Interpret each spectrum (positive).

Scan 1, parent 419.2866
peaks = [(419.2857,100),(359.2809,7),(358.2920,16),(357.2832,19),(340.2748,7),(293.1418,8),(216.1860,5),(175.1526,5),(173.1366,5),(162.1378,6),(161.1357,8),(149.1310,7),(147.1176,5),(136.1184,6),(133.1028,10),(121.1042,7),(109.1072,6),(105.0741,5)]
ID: By mass alone: 147.1176 C11H15+. No formula scored well. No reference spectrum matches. Eluted at 10.2 min.

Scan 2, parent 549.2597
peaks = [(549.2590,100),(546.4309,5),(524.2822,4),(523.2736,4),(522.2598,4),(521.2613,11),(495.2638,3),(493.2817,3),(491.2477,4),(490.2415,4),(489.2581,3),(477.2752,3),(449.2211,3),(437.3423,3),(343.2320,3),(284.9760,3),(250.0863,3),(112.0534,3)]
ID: Losses from the precursor: CO to 521.2613. No formula scored well. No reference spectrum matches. Eluted at 11.8 min.

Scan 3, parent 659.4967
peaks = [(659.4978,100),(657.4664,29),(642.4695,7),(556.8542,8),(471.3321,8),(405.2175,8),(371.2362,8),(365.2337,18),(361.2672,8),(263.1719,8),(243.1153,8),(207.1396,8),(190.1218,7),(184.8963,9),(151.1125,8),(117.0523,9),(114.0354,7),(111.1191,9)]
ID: Losses from the precursor: NH3 to 642.4695. By mass alone: 151.1125 C10H15O+. No formula scored well. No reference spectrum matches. Eluted at 13.5 min.

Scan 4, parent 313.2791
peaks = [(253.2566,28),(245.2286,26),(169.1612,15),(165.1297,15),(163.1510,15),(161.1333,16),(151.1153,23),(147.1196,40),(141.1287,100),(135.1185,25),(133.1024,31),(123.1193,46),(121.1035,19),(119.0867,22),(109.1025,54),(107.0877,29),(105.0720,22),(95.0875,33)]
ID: Losses from the precursor: C2H4O2 to 253.2566. No formula scored well. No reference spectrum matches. Eluted at 12.3 min.

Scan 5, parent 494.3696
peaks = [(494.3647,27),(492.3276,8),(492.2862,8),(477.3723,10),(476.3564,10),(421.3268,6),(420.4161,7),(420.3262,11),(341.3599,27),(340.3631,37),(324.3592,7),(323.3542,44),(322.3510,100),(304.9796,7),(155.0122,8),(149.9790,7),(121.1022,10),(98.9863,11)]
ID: Losses from the precursor: H2O to 476.3564. By mass alone: 121.1022 C9H13+. No formula scored well. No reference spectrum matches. Eluted at 11.4 min.

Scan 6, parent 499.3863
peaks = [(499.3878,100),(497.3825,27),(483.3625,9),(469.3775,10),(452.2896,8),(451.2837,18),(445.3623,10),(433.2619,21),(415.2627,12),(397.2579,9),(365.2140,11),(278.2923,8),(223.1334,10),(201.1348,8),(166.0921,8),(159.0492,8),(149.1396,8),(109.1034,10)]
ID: Losses from the precursor: CH2O to 469.3775. By mass alone: 149.1396 C5H17N4O+. No formula scored well. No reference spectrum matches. Eluted at 9.9 min.

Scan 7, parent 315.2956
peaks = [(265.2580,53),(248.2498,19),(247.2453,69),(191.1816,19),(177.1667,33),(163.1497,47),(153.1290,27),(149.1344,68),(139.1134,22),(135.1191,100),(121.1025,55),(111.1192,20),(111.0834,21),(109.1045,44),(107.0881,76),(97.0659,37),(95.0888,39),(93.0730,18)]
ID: No formula scored well. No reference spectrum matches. Eluted at 12.0 min.

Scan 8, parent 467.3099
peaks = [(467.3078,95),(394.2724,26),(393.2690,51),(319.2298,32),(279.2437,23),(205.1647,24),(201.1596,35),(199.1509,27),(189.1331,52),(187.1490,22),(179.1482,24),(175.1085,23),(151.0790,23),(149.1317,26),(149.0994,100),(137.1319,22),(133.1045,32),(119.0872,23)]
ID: By mass alone: 137.1319 C10H17+. No formula scored well. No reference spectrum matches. Eluted at 9.5 min.

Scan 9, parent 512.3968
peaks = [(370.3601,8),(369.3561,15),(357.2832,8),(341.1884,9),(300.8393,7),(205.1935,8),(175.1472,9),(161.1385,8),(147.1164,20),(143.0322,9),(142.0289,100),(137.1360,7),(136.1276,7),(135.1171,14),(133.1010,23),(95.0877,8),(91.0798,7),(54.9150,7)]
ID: By mass alone: 161.1385 C6H17N4O+, 147.1164 C11H15+, 135.1171 C10H15+, 133.1010 C10H13+. No formula scored well. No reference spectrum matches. Eluted at 11.2 min.

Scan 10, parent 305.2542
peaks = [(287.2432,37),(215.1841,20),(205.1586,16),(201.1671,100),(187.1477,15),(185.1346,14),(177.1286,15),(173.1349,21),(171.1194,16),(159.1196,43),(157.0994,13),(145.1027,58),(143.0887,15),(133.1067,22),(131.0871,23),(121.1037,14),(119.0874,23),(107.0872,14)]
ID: Losses from the precursor: H2O to 287.2432. No formula scored well. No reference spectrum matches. Eluted at 10.6 min.

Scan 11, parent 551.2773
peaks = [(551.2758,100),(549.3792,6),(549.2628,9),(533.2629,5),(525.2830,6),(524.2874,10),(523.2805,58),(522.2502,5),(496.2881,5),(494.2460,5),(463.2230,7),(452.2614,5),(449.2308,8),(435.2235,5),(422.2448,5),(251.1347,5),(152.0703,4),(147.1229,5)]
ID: Losses from the precursor: CO to 523.2805. By mass alone: 147.1229 C5H15N4O+. No formula scored well. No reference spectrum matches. Eluted at 11.7 min.

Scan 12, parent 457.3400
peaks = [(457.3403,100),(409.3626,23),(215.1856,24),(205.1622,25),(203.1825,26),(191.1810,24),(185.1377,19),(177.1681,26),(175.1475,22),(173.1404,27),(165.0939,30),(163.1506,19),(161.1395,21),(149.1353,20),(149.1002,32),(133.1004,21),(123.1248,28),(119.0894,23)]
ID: Best ion formula, uncertain: C23H45N4O5+. The call may need more than this one scan. Eluted at 9.9 min.

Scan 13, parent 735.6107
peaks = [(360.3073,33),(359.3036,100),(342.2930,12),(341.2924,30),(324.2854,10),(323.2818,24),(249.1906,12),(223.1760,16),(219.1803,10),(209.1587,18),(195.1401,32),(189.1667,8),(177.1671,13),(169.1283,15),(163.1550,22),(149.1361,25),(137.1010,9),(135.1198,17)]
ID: By mass alone: 163.1550 C6H19N4O+. No formula scored well. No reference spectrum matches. Eluted at 10.0 min.

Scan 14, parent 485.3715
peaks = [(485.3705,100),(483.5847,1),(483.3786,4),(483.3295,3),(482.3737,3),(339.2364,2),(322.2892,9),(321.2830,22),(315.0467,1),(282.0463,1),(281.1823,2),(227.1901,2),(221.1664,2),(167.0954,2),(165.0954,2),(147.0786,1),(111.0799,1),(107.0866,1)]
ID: By mass alone: 107.0866 C8H11+. No formula scored well. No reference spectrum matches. Eluted at 10.5 min.

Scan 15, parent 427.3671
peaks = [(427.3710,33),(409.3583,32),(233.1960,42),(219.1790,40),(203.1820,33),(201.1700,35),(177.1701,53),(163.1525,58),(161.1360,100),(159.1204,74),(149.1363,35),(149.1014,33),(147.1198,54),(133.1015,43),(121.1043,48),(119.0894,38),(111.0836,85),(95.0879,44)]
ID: Losses from the precursor: H2O to 409.3583. By mass alone: 133.1015 C10H13+. No formula scored well. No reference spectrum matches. Eluted at 9.5 min.

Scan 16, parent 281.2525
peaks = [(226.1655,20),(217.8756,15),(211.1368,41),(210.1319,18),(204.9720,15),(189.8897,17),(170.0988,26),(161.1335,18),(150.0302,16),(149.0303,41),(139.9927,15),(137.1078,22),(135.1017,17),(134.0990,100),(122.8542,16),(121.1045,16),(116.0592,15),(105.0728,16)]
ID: No formula scored well. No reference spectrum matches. Eluted at 12.3 min.

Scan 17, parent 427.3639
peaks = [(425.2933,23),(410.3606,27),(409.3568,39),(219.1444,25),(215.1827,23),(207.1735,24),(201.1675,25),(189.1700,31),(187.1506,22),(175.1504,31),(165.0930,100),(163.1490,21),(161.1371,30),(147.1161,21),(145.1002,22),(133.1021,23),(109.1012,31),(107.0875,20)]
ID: By mass alone: 163.1490 C12H19+, 133.1021 C10H13+, 109.1012 C8H13+. No formula scored well. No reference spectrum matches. Eluted at 12.1 min.

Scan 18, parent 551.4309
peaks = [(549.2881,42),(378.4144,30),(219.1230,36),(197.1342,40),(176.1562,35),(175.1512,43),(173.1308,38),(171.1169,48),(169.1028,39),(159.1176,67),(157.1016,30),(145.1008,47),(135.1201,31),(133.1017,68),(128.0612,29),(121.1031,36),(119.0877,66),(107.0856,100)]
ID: By mass alone: 171.1169 C13H15+, 159.1176 C12H15+, 157.1016 C12H13+, 145.1008 C11H13+, 133.1017 C10H13+, 107.0856 C8H11+. No formula scored well. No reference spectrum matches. Eluted at 13.5 min.

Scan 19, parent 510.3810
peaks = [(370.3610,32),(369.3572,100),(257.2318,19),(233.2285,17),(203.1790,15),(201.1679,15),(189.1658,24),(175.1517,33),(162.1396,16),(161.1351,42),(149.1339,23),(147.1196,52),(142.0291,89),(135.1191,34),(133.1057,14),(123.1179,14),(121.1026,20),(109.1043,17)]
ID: Best ion formula, uncertain: C29H52NO6+. A better scan would help confirm this. Eluted at 11.0 min.

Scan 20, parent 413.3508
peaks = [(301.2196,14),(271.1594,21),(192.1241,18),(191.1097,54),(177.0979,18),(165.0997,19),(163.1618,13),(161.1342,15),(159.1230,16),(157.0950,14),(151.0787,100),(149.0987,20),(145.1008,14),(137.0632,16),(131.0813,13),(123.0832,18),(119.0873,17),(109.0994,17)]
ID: By mass alone: 145.1008 C11H13+. No formula scored well. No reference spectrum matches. Eluted at 10.1 min.

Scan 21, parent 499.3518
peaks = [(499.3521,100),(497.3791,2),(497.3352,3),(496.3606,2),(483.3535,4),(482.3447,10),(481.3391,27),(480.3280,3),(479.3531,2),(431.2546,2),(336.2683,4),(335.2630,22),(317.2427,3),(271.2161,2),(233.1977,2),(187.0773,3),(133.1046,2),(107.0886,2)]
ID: Losses from the precursor: H2O to 481.3391. Formula candidates: C23H52N2O7P+ (score 0.10, explains 67%). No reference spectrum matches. Eluted at 10.3 min.

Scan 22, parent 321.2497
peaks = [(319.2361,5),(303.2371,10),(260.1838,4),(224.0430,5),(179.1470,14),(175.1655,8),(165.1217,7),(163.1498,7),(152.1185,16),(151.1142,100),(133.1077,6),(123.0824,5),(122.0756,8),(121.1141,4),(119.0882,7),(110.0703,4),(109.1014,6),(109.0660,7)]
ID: By mass alone: 165.1217 C6H17N2O3+, 109.1014 C8H13+. No formula scored well. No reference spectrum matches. Eluted at 9.4 min.

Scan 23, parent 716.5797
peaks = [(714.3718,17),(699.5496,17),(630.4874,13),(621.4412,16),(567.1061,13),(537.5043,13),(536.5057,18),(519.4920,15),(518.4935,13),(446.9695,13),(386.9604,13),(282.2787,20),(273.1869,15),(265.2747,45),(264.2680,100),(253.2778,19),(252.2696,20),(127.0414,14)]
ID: Losses from the precursor: NH3 to 699.5496. Formula candidates: C44H78NO6+ (score 0.49, explains 74%). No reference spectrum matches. Eluted at 14.0 min.

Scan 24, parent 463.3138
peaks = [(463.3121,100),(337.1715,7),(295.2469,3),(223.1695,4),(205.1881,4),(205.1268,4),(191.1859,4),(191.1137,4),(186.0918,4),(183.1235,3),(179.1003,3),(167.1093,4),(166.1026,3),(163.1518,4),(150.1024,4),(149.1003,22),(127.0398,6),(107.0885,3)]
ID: No formula scored well. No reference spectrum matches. Eluted at 10.2 min.

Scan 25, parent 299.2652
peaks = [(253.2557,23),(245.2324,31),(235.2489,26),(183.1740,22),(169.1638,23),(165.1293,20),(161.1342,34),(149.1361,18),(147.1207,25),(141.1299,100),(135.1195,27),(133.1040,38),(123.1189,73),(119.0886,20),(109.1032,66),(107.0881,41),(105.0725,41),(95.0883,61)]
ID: Losses from the precursor: 3 H2O to 245.2324, CH2O2 + H2O to 235.2489. No formula scored well. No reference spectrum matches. Eluted at 10.7 min.

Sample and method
Organisms in the study include: Homo sapiens, Rattus norvegicus
Acquired on: maXis
Preparation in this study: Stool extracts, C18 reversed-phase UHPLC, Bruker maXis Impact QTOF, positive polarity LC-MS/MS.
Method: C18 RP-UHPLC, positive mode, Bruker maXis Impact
Material: stool
Project: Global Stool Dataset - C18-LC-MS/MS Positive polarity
